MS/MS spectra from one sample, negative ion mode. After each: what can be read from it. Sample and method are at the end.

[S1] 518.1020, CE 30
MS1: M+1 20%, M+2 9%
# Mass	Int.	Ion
105.9968	22	C2H4NO2S-
180.0777	34	C8H10N3O2-
183.0774	32	C8H11N2O3-
202.0788	34
203.0862	21
224.0676	100	C9H10N3O4-
227.0672	44
256.0397	19
258.0554	23
261.0550	17
Assignment: Likely formula C18H25N5O9S2 ([M-H]-, ion C18H24N5O9S2-). tR 232 s.
Ranked candidates for C18H25N5O9S2 [M-H]-: N#CCCC(=O)NC(CSSCC(NC(=O)CCC=O)C(=O)NCC(=O)O)C(=O)NCC(=O)O (in silico), p=0.13; something else, p=0.87

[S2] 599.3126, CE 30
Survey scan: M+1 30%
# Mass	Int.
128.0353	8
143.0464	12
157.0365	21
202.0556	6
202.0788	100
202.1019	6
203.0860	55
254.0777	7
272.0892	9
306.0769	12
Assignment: Unknown. tR 227 s.

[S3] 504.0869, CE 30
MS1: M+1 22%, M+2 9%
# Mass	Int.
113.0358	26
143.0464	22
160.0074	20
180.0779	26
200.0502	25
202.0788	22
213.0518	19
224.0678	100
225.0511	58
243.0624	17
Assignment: Candidate ion formulas, none certain: C14H23N3O15P- (score 0.80, explains 100%). Top candidate: [M-H]- of C14H24N3O15P. Under C14H23N3O15P-: main product ions: 243.0624 C9H11N2O6-, 225.0511 C9H9N2O5-, 224.0678 C9H10N3O4-, 213.0518 C8H9N2O5-, 180.0779 C8H10N3O2-, 143.0464 C5H7N2O3-, 113.0358 C4H5N2O2-. tR 229 s.

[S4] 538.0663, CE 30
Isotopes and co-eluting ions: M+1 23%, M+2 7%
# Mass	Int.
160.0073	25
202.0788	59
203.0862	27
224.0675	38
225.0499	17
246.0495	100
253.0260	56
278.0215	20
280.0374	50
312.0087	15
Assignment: Unassigned. tR 225 s.

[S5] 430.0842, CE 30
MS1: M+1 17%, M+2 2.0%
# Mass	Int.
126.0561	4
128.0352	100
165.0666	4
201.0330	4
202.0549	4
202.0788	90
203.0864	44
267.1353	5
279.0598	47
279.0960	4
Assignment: Candidate ion formulas, none certain: C17H21ClN3O6S- (score 0.38, explains 89%). tR 223 s.

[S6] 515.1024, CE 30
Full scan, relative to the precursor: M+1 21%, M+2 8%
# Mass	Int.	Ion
105.9968	11	C2H4NO2S-
113.0356	12	C4H5N2O2-
149.0358	17	C7H5N2O2-
180.0778	35	C8H10N3O2-
181.0809	13
202.0788	26
203.0861	13
224.0677	100	C9H10N3O4-
225.0708	40
258.0580	11
Assignment: Likely formula C18H24N6O8S2 ([M-H]-, ion C18H23N6O8S2-). tR 223 s.
Ranked candidates for C18H24N6O8S2 [M-H]-: N#CCCC(=O)NC(CSSCC(NC(=O)CCC#N)C(=O)NCC(=O)O)C(=O)NCC(=O)O (in silico), p=0.13; something else, p=0.87

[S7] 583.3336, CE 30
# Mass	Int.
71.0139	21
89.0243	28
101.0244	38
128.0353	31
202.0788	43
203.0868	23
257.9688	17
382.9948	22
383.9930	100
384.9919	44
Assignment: Ion formula probably C27H51O13-. Some main peaks are unassigned, so the spectrum may be mixed. The spectrum may be mixed. tR 223 s.

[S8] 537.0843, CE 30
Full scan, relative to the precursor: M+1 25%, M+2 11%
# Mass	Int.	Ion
128.0359	7	C5H6NO3-
180.0783	7	C8H10N3O2-
202.0788	100
203.0859	55
224.0675	23	C9H10N3O4-
246.0494	59
253.0257	30
278.0226	14
280.0370	26
312.0095	11
Assignment: Likely formula C18H24N6O8S2 ([M+Na-2H]-, ion C18H22N6NaO8S2-). This ion alone may not settle the call. tR 223 s.

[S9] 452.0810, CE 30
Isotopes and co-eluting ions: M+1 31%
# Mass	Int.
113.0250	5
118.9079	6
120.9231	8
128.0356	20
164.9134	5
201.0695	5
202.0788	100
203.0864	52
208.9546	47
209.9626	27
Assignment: Unassigned. tR 223 s.

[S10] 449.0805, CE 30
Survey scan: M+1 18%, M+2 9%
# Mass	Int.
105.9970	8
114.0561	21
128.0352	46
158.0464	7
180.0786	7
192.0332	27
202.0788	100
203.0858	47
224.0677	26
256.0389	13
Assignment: Candidate ion formulas, none certain: C15H21N4O8S2- (score 0.34, explains 98%). tR 222 s.

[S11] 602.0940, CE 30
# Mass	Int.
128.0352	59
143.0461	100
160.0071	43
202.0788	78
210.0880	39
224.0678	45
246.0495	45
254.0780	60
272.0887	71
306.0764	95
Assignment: No confident match or formula. The spectrum may be mixed. tR 226 s.

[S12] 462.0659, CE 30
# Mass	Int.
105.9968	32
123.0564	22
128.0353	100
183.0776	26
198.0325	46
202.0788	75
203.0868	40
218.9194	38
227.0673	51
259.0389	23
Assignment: No confident match or formula. The spectrum may be mixed. tR 222 s.

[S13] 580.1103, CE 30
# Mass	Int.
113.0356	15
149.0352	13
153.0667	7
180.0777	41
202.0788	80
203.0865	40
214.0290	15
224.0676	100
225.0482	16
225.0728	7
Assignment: Candidate ion formulas, none certain: C16H26N3O20- (score 0.09, explains 98%). tR 225 s.

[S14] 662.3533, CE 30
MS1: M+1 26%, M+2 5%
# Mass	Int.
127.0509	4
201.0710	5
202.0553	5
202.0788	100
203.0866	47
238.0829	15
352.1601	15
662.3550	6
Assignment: No annotation. tR 229 s.

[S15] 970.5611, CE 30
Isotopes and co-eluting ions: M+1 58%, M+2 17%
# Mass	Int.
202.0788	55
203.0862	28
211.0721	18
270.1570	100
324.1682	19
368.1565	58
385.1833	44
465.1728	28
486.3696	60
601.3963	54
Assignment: No confident match or formula. tR 224 s.

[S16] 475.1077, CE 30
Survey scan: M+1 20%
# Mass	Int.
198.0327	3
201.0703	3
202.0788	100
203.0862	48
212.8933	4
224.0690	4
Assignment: Candidate ion formulas, none certain: C19H23O14- (score 0.46, explains 73%). tR 230 s.

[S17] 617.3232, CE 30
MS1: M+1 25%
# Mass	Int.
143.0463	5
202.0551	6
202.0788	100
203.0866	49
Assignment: Candidate ion formulas, none certain: C36H45N2O7- (score 0.35, explains 82%). tR 231 s.

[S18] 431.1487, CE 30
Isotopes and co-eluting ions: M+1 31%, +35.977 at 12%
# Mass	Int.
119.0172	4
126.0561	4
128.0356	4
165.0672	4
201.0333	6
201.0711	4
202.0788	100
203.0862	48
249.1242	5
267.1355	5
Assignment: Candidate ion formulas, none certain: C18H27N2O8S- (score 0.49, explains 91%). tR 223 s.

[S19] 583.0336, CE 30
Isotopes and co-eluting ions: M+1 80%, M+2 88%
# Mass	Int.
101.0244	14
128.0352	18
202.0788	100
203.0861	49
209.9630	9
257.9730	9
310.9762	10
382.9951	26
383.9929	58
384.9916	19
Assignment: Unknown. tR 222 s.

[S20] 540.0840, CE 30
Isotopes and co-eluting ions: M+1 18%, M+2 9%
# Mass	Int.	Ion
202.0788	100
203.0866	52
224.0678	11	C9H10N3O4-
227.0677	11
246.0494	32
249.0491	85
250.0524	10
253.0256	19
280.0384	18
283.0364	8
Assignment: Likely formula C18H25N5O9S2 ([M+Na-2H]-, ion C18H23N5NaO9S2-). This ion alone may not settle the call. tR 232 s.

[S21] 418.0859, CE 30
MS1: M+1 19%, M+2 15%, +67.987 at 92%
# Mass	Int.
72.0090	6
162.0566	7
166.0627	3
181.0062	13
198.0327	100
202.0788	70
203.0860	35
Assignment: Not annotated. tR 224 s.

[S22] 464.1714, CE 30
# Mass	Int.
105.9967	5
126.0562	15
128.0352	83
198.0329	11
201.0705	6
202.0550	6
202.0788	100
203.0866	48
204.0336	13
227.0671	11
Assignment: Unassigned. The spectrum may be mixed. tR 223 s.

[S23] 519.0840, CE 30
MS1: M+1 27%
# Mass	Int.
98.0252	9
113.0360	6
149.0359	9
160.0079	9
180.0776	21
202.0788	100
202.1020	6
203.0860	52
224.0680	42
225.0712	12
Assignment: No confident match or formula. tR 226 s.

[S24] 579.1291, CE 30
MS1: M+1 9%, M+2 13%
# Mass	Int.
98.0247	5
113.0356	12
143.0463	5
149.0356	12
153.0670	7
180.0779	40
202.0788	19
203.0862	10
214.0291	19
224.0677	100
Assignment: No confident match or formula. tR 224 s.

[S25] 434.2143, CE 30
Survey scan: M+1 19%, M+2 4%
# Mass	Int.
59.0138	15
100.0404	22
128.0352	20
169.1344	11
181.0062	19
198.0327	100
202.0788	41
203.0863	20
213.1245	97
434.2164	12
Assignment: Not annotated. tR 224 s.

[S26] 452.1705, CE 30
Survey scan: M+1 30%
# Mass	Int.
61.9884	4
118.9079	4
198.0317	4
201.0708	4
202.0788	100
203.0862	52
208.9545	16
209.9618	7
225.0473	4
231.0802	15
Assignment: Candidate ion formulas, none certain: C17H30N3O9S- (score 0.12, explains 78%). tR 227 s.

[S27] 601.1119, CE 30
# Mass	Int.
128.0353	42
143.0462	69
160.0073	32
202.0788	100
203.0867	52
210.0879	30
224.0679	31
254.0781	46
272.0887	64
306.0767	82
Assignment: Unknown. The spectrum may be mixed. tR 225 s.

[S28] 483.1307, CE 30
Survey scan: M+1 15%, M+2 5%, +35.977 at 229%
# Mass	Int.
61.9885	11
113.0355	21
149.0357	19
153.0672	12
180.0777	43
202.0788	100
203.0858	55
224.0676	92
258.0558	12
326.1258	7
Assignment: Candidate ion formulas, none certain: C26H19N4O6- (score 0.16, explains 91%). tR 229 s.

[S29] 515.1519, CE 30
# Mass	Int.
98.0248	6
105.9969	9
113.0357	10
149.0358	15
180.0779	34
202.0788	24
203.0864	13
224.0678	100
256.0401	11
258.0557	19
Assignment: Candidate ion formulas, none certain: C18H27F3N4O8P- (score 0.99, explains 100%). Under C18H27F3N4O8P-: fragments: 180.0779 C8H10N3O2-, 113.0357 C4H5N2O2-, 98.0248 C4H4NO2-. The spectrum may be mixed. tR 227 s.

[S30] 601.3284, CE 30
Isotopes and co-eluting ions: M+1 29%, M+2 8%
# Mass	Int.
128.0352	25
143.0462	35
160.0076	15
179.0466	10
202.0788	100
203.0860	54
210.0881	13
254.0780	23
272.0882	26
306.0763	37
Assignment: Unassigned. tR 224 s.

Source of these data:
Instrument: Thermo Orbitrap Exploris 120
Sample: run type: pooled QC; material: Tumor cells; chromatography: HILIC; ACQUITY UPLC BEH Amide (150 x 2.1 mm, 1.7 μm)
Data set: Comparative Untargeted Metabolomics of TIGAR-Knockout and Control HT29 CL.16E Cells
